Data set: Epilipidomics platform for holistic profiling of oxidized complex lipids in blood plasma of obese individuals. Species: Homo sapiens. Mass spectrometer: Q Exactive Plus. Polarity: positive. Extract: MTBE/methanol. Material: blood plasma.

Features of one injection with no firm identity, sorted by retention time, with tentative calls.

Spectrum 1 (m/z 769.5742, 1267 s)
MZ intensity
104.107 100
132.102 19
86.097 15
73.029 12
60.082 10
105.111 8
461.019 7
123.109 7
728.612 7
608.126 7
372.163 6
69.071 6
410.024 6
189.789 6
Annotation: By mass alone: 132.102 C6H14NO2+, 104.107 C5H14NO+, 86.097 C5H12N+. Commonly read as 104.107 (choline), 86.097 (leucine or isoleucine immonium), though other structures fit.

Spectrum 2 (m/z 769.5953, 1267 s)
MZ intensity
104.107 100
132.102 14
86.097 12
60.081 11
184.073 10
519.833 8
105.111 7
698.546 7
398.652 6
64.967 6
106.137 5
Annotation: By mass alone: 104.107 C5H14NO+, 86.097 C5H12N+, 60.081 C3H10N+. Commonly read as 104.107 (choline), though other structures fit.

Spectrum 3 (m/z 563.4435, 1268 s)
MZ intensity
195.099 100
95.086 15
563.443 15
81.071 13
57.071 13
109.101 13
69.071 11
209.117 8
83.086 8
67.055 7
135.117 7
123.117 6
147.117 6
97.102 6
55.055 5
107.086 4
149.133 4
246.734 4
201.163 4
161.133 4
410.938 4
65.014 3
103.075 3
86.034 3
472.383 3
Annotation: Best ion formula, uncertain: C36H60NaO3+. Class: Steroids and steroid derivatives. Confidence 0.61.
Candidates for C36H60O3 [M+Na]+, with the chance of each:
0.34 CC(C)CCCC(C)C1CCC2C3CC=C4CC(OC(=O)CCCCCCCC=O)CCC4(C)C3CCC12C
0.07 CC(=O)CCCCCCC(=O)OC1CCC2(C)C(=CCC3C2CCC2(C)C(C(C)CCCC(C)C)CCC32)C1
0.59 none of these

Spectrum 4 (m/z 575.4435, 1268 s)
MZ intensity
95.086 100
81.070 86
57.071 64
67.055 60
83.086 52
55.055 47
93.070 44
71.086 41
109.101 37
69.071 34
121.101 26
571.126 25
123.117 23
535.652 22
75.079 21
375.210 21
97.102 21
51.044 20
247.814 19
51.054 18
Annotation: By mass alone: 95.086 C7H11+, 83.086 C6H11+, 81.070 C6H9+.

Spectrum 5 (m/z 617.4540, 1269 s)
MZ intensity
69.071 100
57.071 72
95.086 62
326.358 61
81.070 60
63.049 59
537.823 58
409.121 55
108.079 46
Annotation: Best ion formula, uncertain: C34H66O7P+. This scan alone may not settle the call. Confidence 0.69.

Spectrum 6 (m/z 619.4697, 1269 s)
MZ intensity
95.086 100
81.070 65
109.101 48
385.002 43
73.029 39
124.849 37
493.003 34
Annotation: Tentatively the lipid PA O-31:1 (C34H67O7P, [M+H]+). Confidence 0.63.

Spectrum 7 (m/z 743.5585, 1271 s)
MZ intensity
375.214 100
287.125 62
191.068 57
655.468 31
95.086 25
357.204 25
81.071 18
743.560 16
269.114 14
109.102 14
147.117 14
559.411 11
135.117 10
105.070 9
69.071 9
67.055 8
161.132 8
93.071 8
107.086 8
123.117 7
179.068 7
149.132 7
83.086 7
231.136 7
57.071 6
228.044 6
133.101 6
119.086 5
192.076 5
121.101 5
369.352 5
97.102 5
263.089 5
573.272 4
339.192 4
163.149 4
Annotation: Best ion formula, uncertain: C47H76NaO5+.

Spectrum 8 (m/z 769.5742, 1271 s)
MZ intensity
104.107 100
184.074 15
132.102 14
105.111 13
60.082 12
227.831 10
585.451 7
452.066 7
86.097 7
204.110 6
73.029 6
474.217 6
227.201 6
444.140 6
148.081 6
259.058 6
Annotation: By mass alone: 132.102 C6H14NO2+, 104.107 C5H14NO+. Commonly read as 104.107 (choline), though other structures fit.
